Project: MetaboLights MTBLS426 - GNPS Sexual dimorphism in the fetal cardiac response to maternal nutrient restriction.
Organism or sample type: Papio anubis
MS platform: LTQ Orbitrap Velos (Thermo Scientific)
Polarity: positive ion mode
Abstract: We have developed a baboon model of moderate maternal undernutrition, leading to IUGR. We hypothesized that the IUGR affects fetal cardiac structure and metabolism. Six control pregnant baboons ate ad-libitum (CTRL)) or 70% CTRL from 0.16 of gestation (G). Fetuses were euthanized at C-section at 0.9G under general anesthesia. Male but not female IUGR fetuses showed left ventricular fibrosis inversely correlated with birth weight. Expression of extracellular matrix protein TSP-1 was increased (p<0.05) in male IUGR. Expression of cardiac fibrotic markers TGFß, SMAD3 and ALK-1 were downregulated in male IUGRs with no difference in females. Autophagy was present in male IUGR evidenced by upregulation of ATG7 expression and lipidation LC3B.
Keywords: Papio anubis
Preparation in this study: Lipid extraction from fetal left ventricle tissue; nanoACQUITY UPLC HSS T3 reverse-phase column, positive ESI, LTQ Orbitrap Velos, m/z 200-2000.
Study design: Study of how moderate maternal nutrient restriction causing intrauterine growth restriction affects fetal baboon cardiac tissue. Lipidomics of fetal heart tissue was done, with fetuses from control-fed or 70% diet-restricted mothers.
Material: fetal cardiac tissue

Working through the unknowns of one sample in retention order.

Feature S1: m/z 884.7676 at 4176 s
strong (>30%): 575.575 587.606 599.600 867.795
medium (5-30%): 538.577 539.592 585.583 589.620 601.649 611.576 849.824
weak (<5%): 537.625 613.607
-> Tentative composition C56H102NO6+.

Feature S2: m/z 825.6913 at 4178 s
strong (>30%): 543.579 569.603 [C41H77+] 571.612 597.648
medium (5-30%): 521.585 545.597 547.608 549.658 552.645 575.647 [C41H83+] 599.642
weak (<5%): 523.624 551.646 625.669
-> C51H94NaO6+; most likely C51H94O6 as [M+Na]+. No structure assigned. Likely class: Glycerolipids. A better scan would help confirm this.

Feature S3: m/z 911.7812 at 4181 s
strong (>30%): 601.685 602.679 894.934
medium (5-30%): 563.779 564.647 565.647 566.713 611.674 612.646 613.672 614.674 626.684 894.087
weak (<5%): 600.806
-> Tentative composition C57H103N2O6+. This ion alone may not settle the call.

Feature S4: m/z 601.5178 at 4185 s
strong (>30%): 93.070 [C7H9+] 95.085 [C7H11+] 109.101 [C8H13+] 121.101 [C9H13+] 135.117 [C10H15+]
medium (5-30%): 91.054 [C7H7+] 97.101 [C7H13+] 107.086 [C8H11+] 123.117 [C9H15+] 133.101 [C10H13+] 137.133 [C10H17+] 149.133 [C11H17+] 163.148 [C12H19+] 601.520 [precursor]
-> C39H69O4+; most likely C39H70O5 as [M+H-H2O]+. No structure assigned.

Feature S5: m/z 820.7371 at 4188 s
strong (>30%): 523.613 547.605 549.622 575.646 [C41H83+]
medium (5-30%): 519.570 521.616 551.637 577.630 [C40H81O+] 803.838
weak (<5%): 603.651 605.701
-> Tentative composition C51H98NO6+.

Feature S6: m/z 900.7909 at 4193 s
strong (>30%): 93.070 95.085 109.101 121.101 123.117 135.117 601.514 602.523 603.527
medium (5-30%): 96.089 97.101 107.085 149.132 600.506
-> Tentative composition C57H104NO6+.

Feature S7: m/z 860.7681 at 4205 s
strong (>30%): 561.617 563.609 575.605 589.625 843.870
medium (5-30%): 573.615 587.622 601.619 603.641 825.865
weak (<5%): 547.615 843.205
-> Tentative composition C54H102NO6+.

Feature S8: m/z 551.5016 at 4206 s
strong (>30%): 95.085 [C7H11+] 109.101 [C8H13+] 551.503 [precursor]
medium (5-30%): 97.101 [C7H13+] 111.117 [C8H15+] 123.117 [C9H15+] 137.133 [C10H17+] 221.227 [C16H29+] 239.237 [C16H31O+]
weak (<5%): 125.132 [C9H17+] 151.148 [C11H19+] 165.164 [C12H21+]
-> Composition C35H67O4+; not identified further. Likely class: Glycerolipids.

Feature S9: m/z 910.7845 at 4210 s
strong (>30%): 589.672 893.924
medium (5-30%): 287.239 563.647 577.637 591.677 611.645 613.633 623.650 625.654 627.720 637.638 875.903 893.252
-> Tentative composition C58H104NO6+.

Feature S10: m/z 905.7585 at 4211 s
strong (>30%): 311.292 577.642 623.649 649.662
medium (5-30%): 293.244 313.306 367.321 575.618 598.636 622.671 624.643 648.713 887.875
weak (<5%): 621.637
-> Tentative composition C59H101O6+.

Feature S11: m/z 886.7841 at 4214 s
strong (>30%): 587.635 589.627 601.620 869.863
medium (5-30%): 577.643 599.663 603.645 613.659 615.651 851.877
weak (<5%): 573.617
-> Tentative composition C56H104NO6+.

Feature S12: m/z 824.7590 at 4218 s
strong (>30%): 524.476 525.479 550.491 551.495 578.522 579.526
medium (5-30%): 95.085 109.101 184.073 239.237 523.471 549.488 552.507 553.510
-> Tentative composition C51H100NO6+. What was isolated is the M+2 isotope of that ion.

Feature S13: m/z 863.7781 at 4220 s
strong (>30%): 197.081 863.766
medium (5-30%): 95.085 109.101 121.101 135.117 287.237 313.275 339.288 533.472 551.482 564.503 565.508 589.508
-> By mass alone: 135.117 C10H15+, 121.101 C9H13+, 109.101 C8H13+, 95.085 C7H11+. No formula scored well. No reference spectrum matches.

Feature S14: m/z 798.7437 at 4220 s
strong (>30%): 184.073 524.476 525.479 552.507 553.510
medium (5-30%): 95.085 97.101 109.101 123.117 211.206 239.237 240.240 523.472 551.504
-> By mass alone: 123.117 C9H15+, 109.101 C8H13+, 97.101 C7H13+, 95.085 C7H11+. No formula scored well. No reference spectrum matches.

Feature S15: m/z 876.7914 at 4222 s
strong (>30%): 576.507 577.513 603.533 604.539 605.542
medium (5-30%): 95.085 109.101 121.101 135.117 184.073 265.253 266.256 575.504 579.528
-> Tentative composition C55H104NO6+. What was isolated is the M+2 isotope of that ion.

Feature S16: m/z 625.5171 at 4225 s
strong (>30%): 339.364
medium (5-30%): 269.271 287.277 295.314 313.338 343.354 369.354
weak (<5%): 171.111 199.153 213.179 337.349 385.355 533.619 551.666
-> Composition C41H69O4+; not identified further. A better scan would help confirm this.

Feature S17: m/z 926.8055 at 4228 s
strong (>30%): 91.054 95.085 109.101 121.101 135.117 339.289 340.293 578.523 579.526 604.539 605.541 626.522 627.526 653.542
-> Tentative composition C59H106NO6+.

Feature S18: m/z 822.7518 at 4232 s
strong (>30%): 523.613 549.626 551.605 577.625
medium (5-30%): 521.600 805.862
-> Composition C51H100NO6+; not identified further. A better scan would help confirm this.

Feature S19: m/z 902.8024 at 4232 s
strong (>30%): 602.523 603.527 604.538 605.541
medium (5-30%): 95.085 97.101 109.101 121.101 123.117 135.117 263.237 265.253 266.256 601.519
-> By mass alone: 135.117 C10H15+, 123.117 C9H15+, 121.101 C9H13+, 109.101 C8H13+, 97.101 C7H13+, 95.085 C7H11+. No formula scored well. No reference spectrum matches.

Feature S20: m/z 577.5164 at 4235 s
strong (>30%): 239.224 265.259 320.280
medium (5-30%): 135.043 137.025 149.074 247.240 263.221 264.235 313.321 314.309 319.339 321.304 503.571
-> Composition C37H69O4+; not identified further. A better scan would help confirm this. Some main peaks are unassigned, so the spectrum may be mixed.

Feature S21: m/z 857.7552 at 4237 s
strong (>30%): 527.482 [C36H63O2+] 545.493 [C36H65O3+] 601.519 [C39H69O4+] 857.759 [precursor]
medium (5-30%): 95.085 [C7H11+] 97.101 [C7H13+] 109.101 [C8H13+] 121.101 [C9H13+] 123.117 [C9H15+] 135.117 [C10H15+] 137.133 [C10H17+] 239.237 [C16H31O+] 313.274 [C19H37O3+] 509.471 [C36H61O+]
-> C55H101O6+; most likely C55H100O6 as [M+H]+. No structure assigned.

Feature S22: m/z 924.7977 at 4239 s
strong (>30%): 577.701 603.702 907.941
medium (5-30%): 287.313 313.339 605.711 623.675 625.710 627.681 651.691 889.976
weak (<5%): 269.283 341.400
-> Tentative composition C59H106NO6+. Some main peaks are unassigned, so the spectrum may be mixed.

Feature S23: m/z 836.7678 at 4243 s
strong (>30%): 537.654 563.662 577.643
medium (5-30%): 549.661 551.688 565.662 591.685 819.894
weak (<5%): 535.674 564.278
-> Composition C52H102NO6+; not identified further. A better scan would help confirm this.

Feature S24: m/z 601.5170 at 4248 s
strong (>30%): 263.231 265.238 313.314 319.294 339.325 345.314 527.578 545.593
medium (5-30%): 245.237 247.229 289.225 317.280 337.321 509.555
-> Tentative composition C39H69O4+. Some main peaks are unassigned, so the spectrum may be mixed.

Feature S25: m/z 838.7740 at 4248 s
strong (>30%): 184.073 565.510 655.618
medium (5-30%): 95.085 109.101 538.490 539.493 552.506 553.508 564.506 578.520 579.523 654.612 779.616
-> By mass alone: 109.101 C8H13+, 95.085 C7H11+. No formula scored well. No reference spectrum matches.

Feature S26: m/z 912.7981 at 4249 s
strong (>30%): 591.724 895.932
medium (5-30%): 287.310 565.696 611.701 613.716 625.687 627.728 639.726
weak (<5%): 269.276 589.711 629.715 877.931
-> Tentative composition C58H106NO6+. A better scan would help confirm this.

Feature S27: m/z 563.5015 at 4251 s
strong (>30%): 95.085 [C7H11+] 563.503 [precursor]
medium (5-30%): 97.101 [C7H13+] 109.101 [C8H13+] 111.117 [C8H15+] 121.101 [C9H13+] 123.117 [C9H15+] 135.117 [C10H15+] 137.133 [C10H17+] 149.132 [C11H17+] 225.221 [C15H29O+] 239.237 [C16H31O+] 251.237 [C17H31O+] 265.252 [C18H33O+]
-> Tentative composition C36H67O4+.

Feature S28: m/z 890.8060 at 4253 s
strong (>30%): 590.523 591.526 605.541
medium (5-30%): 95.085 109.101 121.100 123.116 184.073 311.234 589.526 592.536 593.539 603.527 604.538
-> Composition C56H106NO6+; not identified further. What was isolated is the M+2 isotope of that ion.

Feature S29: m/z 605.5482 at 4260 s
strong (>30%): 265.217 [C17H29O2+] 267.221
medium (5-30%): 134.988 137.016 149.043 151.053 163.047 165.060 247.205 [C17H27O+] 249.191 266.199 321.269 341.317 531.584
-> Tentative composition C39H73O4+.
